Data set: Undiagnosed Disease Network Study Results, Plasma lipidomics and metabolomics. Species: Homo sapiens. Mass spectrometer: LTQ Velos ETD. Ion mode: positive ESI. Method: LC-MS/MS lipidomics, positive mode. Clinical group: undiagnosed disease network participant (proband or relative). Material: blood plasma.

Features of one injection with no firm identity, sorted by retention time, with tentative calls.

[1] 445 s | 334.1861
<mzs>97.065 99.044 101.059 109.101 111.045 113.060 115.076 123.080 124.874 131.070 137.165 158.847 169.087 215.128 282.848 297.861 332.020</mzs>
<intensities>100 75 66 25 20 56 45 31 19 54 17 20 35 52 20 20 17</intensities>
Likely formula C15H24O7 ([M+NH4]+, ion C15H28NO7+). A better scan would help confirm this. Confidence 0.75.
Assigned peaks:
97.065 C6H9O+
99.044 C5H7O2+
101.059 C5H9O2+
109.101 C8H13+
111.045 C6H7O2+
113.060 C6H9O2+
115.076 C6H11O2+
123.080 C8H11O+
131.070 C6H11O3+
215.128 C11H19O4+ (C4H9NO3 lost)

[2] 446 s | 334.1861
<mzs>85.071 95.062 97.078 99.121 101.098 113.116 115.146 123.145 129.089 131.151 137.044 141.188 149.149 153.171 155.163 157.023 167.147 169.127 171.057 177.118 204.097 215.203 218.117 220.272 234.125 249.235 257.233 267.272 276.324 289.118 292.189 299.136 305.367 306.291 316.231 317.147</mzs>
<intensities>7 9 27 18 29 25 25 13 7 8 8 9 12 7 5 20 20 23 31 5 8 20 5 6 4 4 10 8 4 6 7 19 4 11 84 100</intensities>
The ion is C15H28NO7+. A better scan would help confirm this.

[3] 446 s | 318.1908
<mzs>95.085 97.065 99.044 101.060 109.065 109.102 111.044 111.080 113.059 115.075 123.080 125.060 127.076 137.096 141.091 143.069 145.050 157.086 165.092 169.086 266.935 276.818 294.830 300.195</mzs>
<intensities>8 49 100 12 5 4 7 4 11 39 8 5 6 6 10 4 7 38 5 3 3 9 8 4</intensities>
Likely formula C15H24O6 ([M+NH4]+, ion C15H28NO6+). Confidence 0.87.
Assigned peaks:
95.085 C7H11+
97.065 C6H9O+
99.044 C5H7O2+
101.060 C5H9O2+
109.065 C7H9O+
111.044 C6H7O2+
111.080 C7H11O+
113.059 C6H9O2+
115.075 C6H11O2+
123.080 C8H11O+ (C7H17NO5 lost)
125.060 C7H9O2+ (C8H19NO4 lost)
127.076 C7H11O2+ (C8H17NO4 lost)
137.096 C9H13O+ (C6H15NO5 lost)
141.091 C8H13O2+ (C7H15NO4 lost)
145.050 C6H9O4+ (C9H19NO2 lost)
157.086 C8H13O3+ (C7H15NO3 lost)
165.092 C10H13O2+ (C5H15NO4 lost)
Structure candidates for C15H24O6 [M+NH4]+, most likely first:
CC=COC1C(C2COC(C)(C)O2)OC2OC(C)(C)OC21 (0.11)
something else (0.89)

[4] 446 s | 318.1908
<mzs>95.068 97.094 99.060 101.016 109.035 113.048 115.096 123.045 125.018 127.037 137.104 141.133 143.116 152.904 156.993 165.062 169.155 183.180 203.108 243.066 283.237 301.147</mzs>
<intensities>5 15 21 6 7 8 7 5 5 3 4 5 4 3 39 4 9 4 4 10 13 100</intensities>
The ion is C15H28NO6+. A better scan would help confirm this.

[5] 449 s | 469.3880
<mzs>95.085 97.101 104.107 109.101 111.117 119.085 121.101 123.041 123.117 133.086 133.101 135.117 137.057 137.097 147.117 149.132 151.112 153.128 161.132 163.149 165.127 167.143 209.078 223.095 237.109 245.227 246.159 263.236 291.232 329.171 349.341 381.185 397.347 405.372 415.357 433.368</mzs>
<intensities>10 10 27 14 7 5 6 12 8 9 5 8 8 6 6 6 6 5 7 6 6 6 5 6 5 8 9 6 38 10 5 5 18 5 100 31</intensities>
Ion formula probably C28H53O5+. Confidence 0.53.
Assigned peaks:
95.085 C7H11+
97.101 C7H13+
109.101 C8H13+
111.117 C8H15+
119.085 C9H11+
121.101 C9H13+
123.117 C9H15+
133.101 C10H13+
135.117 C10H15+
137.097 C9H13O+
147.117 C11H15+
149.132 C11H17+
151.112 C10H15O+
153.128 C10H17O+
161.132 C12H17+
163.149 C12H19+
165.127 C11H17O+
167.143 C11H19O+
245.227 C18H29+
263.236 C18H31O+
397.347 C28H45O+ (H8O4 lost)
405.372 C27H49O2+ (CH2O2 + H2O lost)
415.357 C28H47O2+ (3 H2O lost)
433.368 C28H49O3+ (2 H2O lost)

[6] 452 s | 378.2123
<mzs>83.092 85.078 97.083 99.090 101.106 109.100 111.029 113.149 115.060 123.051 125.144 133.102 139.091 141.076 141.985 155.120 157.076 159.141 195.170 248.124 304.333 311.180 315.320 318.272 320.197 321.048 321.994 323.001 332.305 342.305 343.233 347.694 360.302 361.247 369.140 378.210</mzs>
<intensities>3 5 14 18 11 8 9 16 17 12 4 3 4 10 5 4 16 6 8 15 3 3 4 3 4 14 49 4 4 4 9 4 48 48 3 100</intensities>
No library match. No formula scored well. Low-mass fragments fit 157.076 C10H9N2+, 133.102 C10H13+.

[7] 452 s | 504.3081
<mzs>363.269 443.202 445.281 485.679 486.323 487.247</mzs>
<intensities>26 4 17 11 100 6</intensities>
The ion is C25H47NO7P+. A better scan would help confirm this.

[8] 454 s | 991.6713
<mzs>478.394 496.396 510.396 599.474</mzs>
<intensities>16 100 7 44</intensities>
The ion is C48H101N2O14P2+. A better scan would help confirm this. Confidence 0.96.
Assigned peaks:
599.474 C30H68N2O7P+

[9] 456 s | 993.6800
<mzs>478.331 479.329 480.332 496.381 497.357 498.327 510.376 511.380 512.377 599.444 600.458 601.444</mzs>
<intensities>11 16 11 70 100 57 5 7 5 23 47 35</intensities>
Ion formula probably C48H101N2O14P2+. The selected precursor is its M+2 isotope peak. Confidence 0.67.

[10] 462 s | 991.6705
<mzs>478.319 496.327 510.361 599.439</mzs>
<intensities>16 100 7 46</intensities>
The ion is C48H101N2O14P2+. A better scan would help confirm this. Confidence 0.97.
Assigned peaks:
599.439 C29H64N2O8P+

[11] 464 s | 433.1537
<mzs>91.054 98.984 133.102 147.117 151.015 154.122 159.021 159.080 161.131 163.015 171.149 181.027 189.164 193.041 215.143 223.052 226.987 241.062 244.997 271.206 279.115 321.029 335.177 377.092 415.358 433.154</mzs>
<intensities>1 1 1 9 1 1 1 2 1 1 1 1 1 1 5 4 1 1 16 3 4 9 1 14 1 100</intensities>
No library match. Candidate ion formulas, none certain: C24H27NaO4P+, score 0.16. Precursor loses C4H8 to 377.092. Low-mass fragments fit 147.117 C11H15+.

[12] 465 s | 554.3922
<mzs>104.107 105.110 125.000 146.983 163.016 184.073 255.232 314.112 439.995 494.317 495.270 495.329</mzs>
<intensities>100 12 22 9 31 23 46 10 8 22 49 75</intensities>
Ion formula probably C26H57N3O7P+. A better scan would help confirm this. Confidence 0.70.
Assigned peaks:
104.107 C5H14NO+
125.000 C2H6O4P+
163.016 C5H8O4P+
184.073 C5H15NO4P+
255.232 C16H31O2+
314.112 C9H21N3O7P+

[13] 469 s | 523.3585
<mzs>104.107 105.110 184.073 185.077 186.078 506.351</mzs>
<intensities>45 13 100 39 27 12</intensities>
The ion is C26H53NO7P+. The selected precursor is its M+1 isotope peak. Confidence 0.98.

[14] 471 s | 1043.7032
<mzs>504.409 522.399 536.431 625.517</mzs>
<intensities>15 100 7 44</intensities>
The ion is C52H105N2O14P2+. A better scan would help confirm this. Some main peaks are unassigned, so the spectrum may be mixed.

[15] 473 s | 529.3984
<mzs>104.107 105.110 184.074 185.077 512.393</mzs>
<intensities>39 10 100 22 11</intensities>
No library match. Candidate ion formulas, none certain: C25H58N2O7P+, score 0.12. Low-mass fragments fit 104.107 C5H14NO+. Often a marker: 104.107 (choline); isomers are possible.

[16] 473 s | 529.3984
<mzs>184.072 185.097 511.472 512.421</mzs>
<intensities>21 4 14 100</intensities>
Ion formula probably C32H53N2O4+. A better scan would help confirm this. Some main peaks are unassigned, so the spectrum may be mixed.
